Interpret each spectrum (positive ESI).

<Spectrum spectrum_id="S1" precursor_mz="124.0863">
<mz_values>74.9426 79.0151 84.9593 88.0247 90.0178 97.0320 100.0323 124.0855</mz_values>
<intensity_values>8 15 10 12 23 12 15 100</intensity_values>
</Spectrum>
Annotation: Tentative composition C6H10N3+. A better scan would help confirm this. tR 6.2 min.

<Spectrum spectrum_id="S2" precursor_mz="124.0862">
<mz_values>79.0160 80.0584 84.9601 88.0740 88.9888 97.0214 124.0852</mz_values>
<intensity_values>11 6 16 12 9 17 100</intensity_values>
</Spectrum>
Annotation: Ion formula C6H10N3+; adduct and structure open. A better scan would help confirm this. tR 6.1 min.

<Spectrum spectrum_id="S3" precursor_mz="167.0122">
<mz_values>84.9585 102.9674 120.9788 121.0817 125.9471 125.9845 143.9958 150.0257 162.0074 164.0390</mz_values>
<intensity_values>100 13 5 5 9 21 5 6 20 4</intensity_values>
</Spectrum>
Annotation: Likely inorganic or metal-containing ion. tR 5.1 min.

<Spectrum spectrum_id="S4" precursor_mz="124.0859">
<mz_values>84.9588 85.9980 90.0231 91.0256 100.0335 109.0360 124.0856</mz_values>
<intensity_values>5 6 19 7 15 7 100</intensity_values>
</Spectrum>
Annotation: Tentative composition C6H10N3+. A better scan would help confirm this. tR 6.0 min.

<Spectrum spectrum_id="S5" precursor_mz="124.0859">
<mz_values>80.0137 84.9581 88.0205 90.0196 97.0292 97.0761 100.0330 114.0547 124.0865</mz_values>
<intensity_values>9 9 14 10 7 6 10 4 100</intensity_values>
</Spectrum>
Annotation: Ion formula C6H10N3+; adduct and structure open. A better scan would help confirm this. tR 6.2 min.

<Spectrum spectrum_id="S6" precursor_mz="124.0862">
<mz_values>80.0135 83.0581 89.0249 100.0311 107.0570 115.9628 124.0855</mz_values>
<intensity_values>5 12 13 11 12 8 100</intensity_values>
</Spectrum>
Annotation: Ion formula C6H10N3+; adduct and structure open. A better scan would help confirm this. tR 6.1 min.

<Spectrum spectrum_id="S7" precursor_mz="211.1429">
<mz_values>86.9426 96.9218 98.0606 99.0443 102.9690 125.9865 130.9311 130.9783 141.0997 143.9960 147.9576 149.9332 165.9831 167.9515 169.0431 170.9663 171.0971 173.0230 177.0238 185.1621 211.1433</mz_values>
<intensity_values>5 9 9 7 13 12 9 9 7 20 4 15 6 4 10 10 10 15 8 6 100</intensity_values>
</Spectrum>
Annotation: Tentative composition C11H19N2O2+. A better scan would help confirm this. tR 5.9 min.

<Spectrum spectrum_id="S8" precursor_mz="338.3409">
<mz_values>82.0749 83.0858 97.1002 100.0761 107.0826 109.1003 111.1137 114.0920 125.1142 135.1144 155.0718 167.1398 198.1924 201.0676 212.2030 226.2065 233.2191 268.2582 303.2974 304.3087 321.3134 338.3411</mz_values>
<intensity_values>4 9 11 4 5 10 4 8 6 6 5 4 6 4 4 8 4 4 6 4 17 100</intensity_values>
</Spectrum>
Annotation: Likely the lipid FA 22:1 amide (C22H43NO, [M+H]+). tR 7.7 min.

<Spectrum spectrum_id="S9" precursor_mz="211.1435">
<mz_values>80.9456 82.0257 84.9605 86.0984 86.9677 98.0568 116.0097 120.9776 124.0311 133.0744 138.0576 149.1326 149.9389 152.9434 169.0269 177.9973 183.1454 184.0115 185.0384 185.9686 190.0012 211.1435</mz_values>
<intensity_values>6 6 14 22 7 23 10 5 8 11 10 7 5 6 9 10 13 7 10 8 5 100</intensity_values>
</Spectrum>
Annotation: Tentative composition C11H19N2O2+. tR 4.8 min.

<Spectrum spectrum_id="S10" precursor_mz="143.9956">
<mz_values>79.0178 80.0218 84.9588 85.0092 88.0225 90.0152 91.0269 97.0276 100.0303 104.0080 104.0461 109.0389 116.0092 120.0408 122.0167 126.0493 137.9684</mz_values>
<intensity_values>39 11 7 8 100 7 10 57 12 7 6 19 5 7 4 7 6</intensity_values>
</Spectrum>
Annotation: By mass alone: 79.0178 C5H3O+. tR 5.2 min.

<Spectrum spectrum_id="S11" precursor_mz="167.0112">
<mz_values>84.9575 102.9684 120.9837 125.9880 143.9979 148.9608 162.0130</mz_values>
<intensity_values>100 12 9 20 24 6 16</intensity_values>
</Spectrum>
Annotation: Likely inorganic or metal-containing ion. tR 4.6 min.

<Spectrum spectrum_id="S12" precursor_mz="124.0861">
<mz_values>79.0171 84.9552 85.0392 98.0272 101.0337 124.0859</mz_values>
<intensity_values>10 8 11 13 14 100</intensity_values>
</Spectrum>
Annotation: Tentative composition C6H10N3+. A better scan would help confirm this. tR 6.2 min.

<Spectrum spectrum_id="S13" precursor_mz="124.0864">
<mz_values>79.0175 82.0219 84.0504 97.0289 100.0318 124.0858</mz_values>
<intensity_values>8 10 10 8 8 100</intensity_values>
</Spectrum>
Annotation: Tentative composition C6H10N3+. A better scan would help confirm this. tR 6.2 min.

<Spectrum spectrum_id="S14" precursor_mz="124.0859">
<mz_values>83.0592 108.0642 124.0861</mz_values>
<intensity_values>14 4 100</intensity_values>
<label>"C4H7N2+" "" "precursor"</label>
</Spectrum>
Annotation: Ion formula C6H10N3+; adduct and structure open. A better scan would help confirm this. tR 7.7 min.

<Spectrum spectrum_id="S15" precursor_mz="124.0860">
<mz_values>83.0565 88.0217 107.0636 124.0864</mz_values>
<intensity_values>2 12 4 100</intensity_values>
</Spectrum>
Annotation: Tentative composition C6H10N3+. tR 6.8 min.

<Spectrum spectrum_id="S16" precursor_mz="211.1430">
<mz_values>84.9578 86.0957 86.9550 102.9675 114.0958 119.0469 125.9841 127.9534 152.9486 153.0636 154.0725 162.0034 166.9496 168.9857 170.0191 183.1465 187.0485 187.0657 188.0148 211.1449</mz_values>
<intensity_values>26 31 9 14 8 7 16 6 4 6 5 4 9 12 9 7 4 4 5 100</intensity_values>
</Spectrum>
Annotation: Ion formula C11H19N2O2+; adduct and structure open. A better scan would help confirm this. tR 5.9 min.

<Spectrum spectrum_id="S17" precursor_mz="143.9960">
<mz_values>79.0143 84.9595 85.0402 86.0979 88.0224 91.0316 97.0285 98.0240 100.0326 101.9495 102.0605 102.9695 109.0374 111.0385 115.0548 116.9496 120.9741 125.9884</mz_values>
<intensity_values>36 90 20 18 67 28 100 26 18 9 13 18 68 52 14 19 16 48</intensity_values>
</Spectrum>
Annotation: Not annotated. tR 4.6 min.

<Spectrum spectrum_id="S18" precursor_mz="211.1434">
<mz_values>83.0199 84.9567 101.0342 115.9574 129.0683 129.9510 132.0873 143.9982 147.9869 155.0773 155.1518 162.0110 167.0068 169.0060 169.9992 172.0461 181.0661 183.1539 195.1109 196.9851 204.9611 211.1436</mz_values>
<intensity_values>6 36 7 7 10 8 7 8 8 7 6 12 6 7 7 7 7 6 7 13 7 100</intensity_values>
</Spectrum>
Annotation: Tentative composition C11H19N2O2+. tR 5.3 min.

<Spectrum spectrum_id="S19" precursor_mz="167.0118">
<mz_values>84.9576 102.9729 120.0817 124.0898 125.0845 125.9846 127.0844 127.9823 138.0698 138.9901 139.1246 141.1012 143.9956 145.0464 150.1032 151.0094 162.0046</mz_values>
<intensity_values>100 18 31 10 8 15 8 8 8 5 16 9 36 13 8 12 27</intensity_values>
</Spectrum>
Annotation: Likely inorganic or metal-containing ion. A better scan would help confirm this. tR 6.2 min.

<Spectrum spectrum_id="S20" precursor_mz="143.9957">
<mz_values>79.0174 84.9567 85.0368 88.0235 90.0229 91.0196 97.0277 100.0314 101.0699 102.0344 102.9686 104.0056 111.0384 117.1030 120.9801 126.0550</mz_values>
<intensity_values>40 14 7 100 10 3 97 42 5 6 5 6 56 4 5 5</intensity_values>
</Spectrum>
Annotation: By mass alone: 79.0174 C5H3O+. tR 5.7 min.

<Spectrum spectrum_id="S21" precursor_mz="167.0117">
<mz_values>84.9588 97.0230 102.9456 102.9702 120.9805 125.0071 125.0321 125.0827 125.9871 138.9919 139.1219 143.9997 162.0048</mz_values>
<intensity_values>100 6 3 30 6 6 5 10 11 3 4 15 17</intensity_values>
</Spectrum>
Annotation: Likely inorganic or metal-containing ion. tR 5.1 min.

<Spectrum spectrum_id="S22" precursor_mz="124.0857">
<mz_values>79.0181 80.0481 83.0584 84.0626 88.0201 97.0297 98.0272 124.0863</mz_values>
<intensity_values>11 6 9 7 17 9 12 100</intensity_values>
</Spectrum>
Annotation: Tentative composition C6H10N3+. tR 6.3 min.

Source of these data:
Study organism: Homo sapiens
MS platform: maXis
Material: culture supernatant
Medium: tryptic soy broth
Strain: Propionibacterium acnes HL038PA1
Extract: SPE, 100% methanol elution
Method: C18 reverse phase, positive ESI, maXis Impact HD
Setting: anaerobic
Title: HMP cultures full set
Keywords: bacteria, cultures, gut
